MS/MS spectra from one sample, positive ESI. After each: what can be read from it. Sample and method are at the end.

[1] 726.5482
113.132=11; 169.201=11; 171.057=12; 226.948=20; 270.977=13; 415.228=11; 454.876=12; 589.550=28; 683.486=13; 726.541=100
Tentative composition C39H78NNaO7P+. Another ion of the same compound would help confirm this. Retention 867 s.

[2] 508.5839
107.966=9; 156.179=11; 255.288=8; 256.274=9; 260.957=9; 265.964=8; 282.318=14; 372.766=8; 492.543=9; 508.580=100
Tentative composition C35H74N+. Retention 855 s.

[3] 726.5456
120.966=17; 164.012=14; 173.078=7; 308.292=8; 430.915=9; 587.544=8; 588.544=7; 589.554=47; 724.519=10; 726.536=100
Tentative composition C39H78NNaO7P+. Another ion of the same compound would help confirm this. Retention 870 s.

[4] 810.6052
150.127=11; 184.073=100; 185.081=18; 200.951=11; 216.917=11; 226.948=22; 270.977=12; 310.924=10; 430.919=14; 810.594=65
Likely the lipid PC 38:4 (C46H84NO8P, [M+H]+). (p = 0.74). Retention 869 s.
Peak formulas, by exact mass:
  810.594: C46H85NO8P+ (precursor)
  185.081: C9H13O4+
  184.073: C5H15NO4P+
  150.127: C10H16N+

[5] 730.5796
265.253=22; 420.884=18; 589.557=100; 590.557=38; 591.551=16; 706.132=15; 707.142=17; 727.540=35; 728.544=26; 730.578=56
Tentative composition C41H81NO7P+. Retention 869 s.

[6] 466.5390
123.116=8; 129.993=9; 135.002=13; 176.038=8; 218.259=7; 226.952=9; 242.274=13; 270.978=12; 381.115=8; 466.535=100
Tentative composition C32H68N+. This scan alone may not settle the call. Retention 848 s.

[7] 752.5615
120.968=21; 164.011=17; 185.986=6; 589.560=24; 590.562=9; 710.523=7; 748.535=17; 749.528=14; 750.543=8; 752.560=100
Tentatively the lipid PE O-36:2 (C41H80NO7P, [M+Na]+). Another ion of the same compound would help confirm this. (p = 0.70). Retention 871 s.
Peak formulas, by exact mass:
  752.560: C41H80NNaO7P+ (precursor)
  120.968: C2H2O4P+

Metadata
Species: Streptococcus sp. C150
Instrument: maXis
Preparation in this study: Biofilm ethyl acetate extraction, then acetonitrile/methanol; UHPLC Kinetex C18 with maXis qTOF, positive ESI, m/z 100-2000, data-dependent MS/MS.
This injection: material: biofilm extract
Project: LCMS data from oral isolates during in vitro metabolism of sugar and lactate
Keywords: oral bacteria
